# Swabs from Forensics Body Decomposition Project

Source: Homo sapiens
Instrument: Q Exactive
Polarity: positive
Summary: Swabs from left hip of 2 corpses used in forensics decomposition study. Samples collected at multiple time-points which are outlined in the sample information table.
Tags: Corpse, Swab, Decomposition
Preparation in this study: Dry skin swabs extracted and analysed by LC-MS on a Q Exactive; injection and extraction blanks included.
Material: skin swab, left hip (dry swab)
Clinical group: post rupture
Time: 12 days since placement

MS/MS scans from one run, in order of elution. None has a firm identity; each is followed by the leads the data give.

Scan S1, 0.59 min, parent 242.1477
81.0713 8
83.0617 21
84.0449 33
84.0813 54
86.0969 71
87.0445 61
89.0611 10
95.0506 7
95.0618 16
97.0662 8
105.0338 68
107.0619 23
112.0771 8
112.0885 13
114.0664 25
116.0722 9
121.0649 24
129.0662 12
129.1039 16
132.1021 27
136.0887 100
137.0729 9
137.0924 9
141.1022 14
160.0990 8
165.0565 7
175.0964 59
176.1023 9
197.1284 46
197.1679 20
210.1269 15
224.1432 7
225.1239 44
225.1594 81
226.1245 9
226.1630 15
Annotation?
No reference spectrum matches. Formula: undetermined. Small ions: 87.0445 C4H7O2+, 86.0969 C5H12N+, 84.0813 C5H10N+. Possible markers: 86.0969 (leucine or isoleucine immonium), 84.0813 (lysine or pipecolate immonium).

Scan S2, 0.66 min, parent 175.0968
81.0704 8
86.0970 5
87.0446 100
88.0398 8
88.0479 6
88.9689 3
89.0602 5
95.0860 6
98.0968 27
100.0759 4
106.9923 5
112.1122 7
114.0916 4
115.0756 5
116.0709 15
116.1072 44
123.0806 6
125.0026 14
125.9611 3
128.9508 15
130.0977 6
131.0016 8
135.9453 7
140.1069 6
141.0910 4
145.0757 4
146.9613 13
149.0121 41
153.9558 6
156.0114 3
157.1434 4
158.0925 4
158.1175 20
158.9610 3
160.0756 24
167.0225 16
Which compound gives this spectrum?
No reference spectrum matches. Formula: undetermined. Small ions: 130.0977 C5H12N3O+, 116.0709 C5H10NO2+, 112.1122 C7H14N+, 98.0968 C6H12N+, 95.0860 C7H11+, 89.0602 C4H9O2+, 87.0446 C4H7O2+, 81.0704 C6H9+.

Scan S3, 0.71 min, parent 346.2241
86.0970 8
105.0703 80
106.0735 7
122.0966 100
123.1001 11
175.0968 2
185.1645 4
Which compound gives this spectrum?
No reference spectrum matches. Formula: undetermined. Small ions: 122.0966 C8H12N+, 105.0703 C8H9+, 86.0970 C5H12N+.

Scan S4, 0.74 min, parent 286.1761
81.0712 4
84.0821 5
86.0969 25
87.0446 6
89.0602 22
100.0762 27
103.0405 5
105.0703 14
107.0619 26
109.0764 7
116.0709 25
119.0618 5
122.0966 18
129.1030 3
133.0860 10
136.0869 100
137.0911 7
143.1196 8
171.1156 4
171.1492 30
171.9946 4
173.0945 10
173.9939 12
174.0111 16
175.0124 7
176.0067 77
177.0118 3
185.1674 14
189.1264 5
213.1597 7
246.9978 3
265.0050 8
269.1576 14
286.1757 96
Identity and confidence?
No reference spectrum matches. Formula: undetermined. Small ions: 136.0869 C7H10N3+, 122.0966 C8H12N+, 116.0709 C5H10NO2+, 109.0764 C6H9N2+, 105.0703 C8H9+, 100.0762 C5H10NO+, 89.0602 C4H9O2+, 87.0446 C4H7O2+, 86.0969 C5H12N+. Possible markers: 89.0602 (polyethylene glycol unit), 86.0969 (leucine or isoleucine immonium).

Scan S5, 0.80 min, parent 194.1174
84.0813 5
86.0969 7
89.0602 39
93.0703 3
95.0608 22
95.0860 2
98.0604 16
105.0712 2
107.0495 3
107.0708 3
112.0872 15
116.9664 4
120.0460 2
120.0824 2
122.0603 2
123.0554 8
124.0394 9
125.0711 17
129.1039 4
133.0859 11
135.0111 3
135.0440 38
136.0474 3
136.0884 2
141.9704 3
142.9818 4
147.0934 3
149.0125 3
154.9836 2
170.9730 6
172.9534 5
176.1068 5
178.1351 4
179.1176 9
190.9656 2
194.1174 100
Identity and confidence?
C11H16NO2+; most likely C11H15NO2 as [M+H]+. No structure assigned.
Peak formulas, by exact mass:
  84.0813 C5H10N+
  86.0969 C5H12N+
  93.0703 C7H9+
  95.0860 C7H11+ loss of C4H5NO2
  98.0604 C5H8NO+ loss of C6H8O
  107.0495 C7H7O+ loss of C4H9NO
  122.0603 C7H8NO+ loss of C4H8O
  124.0394 C6H6NO2+ loss of C5H10
  135.0440 C8H7O2+ loss of C3H9N
  176.1068 C11H14NO+ loss of H2O
  194.1174 C11H16NO2+ precursor

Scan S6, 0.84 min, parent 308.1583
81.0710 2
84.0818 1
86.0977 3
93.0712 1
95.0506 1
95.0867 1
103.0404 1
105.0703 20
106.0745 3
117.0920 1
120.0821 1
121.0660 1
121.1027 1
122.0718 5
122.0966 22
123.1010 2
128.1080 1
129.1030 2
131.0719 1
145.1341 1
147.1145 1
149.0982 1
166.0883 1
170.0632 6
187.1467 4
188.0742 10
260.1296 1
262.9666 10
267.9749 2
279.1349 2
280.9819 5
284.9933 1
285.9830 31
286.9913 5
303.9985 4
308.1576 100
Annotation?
Best ion formula, uncertain: C13H23N3NaO4+. This spectrum alone may not be enough to confirm it.

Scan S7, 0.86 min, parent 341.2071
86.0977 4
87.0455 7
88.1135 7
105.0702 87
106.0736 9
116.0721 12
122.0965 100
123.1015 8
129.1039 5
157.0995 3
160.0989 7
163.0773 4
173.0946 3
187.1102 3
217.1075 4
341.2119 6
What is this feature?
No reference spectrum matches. Tentative formulas, best first: C17H29N2O5+ (score 0.14, explains 48%). Small ions: 122.0965 C8H12N+, 105.0702 C8H9+.

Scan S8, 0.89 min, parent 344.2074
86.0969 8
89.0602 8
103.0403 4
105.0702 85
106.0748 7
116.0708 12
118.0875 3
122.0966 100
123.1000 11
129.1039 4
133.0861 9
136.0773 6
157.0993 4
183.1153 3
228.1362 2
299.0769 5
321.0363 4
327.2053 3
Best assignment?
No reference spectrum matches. Tentative formulas, best first: C17H30NO6+ (score 0.12, explains 61%). Small ions: 122.0966 C8H12N+, 116.0708 C5H10NO2+, 105.0702 C8H9+, 89.0602 C4H9O2+, 86.0969 C5H12N+.

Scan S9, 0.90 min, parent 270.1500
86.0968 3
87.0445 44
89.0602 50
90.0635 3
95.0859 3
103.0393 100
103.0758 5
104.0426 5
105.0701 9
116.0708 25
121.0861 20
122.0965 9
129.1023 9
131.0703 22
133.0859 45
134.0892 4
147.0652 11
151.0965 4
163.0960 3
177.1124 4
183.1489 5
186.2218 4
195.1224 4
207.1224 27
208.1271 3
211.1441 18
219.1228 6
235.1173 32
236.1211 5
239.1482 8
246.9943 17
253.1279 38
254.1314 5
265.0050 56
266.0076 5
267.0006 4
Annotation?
Best ion formula, uncertain: C17H20NO2+. This spectrum alone may not be enough to confirm it. Some main peaks are unassigned, so the spectrum may be mixed.

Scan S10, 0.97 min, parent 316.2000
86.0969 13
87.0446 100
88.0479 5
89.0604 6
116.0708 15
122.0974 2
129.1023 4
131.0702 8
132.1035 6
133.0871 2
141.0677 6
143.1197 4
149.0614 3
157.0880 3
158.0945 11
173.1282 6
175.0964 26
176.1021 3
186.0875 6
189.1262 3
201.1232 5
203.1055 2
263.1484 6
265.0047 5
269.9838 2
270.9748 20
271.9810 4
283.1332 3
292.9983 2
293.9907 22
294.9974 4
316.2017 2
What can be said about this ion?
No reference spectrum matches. Tentative formulas, best first: C18H26N3O2+ (score 0.27, explains 38%). Small ions: 116.0708 C5H10NO2+, 89.0604 C4H9O2+, 87.0446 C4H7O2+, 86.0969 C5H12N+.

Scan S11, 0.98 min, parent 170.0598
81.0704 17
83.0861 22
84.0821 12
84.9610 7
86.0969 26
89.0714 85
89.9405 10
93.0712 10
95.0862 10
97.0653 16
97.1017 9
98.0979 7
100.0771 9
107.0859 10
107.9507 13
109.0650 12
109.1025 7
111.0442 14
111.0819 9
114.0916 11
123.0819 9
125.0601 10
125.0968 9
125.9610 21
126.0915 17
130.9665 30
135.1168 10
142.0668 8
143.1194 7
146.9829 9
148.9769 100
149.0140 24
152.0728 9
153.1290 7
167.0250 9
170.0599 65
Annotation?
Ion formula C11H8NO+; adduct and structure open. Another ion of the same compound would help confirm this. Some main peaks are unassigned, so the spectrum may be mixed.

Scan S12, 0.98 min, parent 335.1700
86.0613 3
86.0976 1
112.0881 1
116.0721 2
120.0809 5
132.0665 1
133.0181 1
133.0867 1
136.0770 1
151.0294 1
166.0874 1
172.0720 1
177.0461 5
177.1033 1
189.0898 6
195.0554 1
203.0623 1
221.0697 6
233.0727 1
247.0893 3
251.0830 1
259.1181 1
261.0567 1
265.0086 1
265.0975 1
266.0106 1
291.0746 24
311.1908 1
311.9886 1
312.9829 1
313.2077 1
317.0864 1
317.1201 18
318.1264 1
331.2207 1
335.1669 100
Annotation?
Likely calcium adduct ion: CaC13H31N2O3S+.

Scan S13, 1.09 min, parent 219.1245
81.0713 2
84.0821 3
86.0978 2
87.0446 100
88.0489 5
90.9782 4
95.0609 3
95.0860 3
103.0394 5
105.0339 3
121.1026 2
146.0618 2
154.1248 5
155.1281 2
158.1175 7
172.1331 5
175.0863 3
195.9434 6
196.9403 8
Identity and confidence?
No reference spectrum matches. Formula: undetermined. Small ions: 103.0394 C4H7O3+, 87.0446 C4H7O2+.

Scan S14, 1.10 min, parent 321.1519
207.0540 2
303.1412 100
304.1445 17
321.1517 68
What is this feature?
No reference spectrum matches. Tentative formulas, best first: C18H25O3S+ (score 0.68, explains 56%). The first would be C18H24O3S as [M+H]+.

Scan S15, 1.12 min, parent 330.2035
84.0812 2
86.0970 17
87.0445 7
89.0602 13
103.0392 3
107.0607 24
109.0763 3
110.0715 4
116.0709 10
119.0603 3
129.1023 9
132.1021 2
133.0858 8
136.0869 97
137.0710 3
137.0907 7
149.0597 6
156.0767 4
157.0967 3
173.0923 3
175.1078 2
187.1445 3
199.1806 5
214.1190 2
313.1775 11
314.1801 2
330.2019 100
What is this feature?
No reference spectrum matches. Tentative formulas, best first: C15H28N3O5+ (score 0.60, explains 95%). The first would be C15H27N3O5 as [M+H]+. Assuming C15H28N3O5+: main product ions: 313.1775 C15H25N2O5+, 199.1806 C11H23N2O+, 156.0767 C6H10N3O2+, 149.0597 C9H9O2+, 136.0869 C7H10N3+, 129.1023 C6H13N2O+, 116.0709 C5H10NO2+, 110.0715 C5H8N3+, 107.0607 C6H7N2+, 89.0602 C4H9O2+, 87.0445 C4H7O2+, 86.0970 C5H12N+. Mass differences fit NH3 to 313.1775.

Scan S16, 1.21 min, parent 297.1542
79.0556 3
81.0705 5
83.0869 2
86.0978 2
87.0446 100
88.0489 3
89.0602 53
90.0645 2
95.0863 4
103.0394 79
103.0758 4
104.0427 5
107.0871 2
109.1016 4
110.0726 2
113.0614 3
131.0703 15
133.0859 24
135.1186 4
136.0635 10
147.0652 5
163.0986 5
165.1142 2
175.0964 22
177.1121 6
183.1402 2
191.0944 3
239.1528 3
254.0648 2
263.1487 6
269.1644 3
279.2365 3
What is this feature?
Likely magnesium adduct ion: MgC17H23NO2+.
